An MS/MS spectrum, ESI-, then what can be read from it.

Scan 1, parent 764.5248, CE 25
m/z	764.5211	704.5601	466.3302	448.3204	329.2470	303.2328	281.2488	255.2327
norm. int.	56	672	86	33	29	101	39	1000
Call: Likely formula C43H76NO8P ([M-H]-, ion C43H75NO8P-). Class: Glycerophospholipids. This scan alone may not settle the call. Estimated probability 0.92. The spectrum may be mixed. Observed at 10.4 min.
Assigned peaks: 764.5211 precursor; 466.3302 C23H49NO6P-; 303.2328 C20H31O2-; 255.2327 C16H31O2-

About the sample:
Acquired on: Thermo Q Exactive Plus Orbitrap
Study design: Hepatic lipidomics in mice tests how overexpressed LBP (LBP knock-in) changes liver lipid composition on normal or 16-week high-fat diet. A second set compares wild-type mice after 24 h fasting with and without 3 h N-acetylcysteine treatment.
Method: negative mode, reversed phase C18
Run type: pooled QC
Run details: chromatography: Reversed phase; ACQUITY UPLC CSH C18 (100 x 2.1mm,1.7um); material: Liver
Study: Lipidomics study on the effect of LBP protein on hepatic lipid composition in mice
